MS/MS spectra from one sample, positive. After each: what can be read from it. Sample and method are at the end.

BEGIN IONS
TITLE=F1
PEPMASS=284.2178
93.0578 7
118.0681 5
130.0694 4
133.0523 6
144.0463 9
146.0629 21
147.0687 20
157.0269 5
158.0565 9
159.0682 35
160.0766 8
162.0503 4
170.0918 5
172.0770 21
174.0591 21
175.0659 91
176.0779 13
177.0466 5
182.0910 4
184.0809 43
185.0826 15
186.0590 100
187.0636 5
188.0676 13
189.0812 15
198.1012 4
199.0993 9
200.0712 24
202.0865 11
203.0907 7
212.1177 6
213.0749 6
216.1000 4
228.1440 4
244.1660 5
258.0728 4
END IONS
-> Likely calcium adduct ion: CaC14H32N2O+. A better scan would help confirm this. Estimated probability 0.80. Elutes at 274 s.

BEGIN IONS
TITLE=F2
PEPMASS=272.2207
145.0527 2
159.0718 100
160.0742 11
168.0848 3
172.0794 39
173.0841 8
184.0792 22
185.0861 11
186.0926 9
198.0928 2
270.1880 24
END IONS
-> Best ion formula, uncertain: C15H30NO3+. A better scan would help confirm this. Elutes at 274 s.

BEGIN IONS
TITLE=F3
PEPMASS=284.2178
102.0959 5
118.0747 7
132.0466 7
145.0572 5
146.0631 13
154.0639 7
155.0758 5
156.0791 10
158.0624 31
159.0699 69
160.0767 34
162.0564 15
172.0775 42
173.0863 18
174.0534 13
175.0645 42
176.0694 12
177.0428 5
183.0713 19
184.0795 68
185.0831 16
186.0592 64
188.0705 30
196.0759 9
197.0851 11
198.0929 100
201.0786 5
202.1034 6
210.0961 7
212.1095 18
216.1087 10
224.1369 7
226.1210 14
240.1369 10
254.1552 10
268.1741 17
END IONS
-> Likely calcium adduct ion: CaC14H32N2O+. Estimated probability 0.91. Elutes at 264 s.

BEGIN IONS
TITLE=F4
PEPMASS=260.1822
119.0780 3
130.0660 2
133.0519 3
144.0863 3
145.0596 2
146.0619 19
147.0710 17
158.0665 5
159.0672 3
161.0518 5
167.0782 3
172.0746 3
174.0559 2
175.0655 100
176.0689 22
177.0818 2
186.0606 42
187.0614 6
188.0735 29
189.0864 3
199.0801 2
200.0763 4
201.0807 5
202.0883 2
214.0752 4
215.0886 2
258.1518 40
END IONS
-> Likely calcium adduct ion: CaC11H28N2O2+. Estimated probability 0.64. Elutes at 264 s.

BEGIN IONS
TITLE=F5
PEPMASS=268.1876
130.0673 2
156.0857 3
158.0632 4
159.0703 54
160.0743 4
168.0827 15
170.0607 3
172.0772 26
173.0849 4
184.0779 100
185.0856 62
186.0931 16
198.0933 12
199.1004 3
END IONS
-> Likely calcium adduct ion: CaC13H28N2O+. Estimated probability 0.77. Elutes at 264 s.

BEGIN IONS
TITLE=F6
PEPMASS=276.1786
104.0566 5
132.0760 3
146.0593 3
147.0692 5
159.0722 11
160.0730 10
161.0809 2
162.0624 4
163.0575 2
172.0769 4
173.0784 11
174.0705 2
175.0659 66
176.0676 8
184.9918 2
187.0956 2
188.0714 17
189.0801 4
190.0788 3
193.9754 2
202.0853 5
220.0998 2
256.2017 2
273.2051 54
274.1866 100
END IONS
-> Likely calcium adduct ion: CaC16H28O+. Estimated probability 0.73. Elutes at 262 s.

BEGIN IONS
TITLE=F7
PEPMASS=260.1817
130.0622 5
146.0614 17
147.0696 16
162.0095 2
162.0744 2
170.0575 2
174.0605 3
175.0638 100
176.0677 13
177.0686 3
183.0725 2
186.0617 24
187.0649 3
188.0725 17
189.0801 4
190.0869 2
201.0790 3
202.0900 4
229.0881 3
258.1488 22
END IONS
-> Likely calcium adduct ion: CaC11H28N2O2+. Estimated probability 0.64. Elutes at 266 s.

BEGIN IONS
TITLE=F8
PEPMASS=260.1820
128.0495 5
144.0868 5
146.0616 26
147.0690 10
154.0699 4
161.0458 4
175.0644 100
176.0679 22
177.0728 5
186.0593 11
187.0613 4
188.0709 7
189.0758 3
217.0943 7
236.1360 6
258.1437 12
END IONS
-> Likely calcium adduct ion: CaC11H28N2O2+. Estimated probability 0.64. Elutes at 274 s.

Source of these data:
Species: Pseudomonas aeruginosa
MS platform: microTOF LC
Sample: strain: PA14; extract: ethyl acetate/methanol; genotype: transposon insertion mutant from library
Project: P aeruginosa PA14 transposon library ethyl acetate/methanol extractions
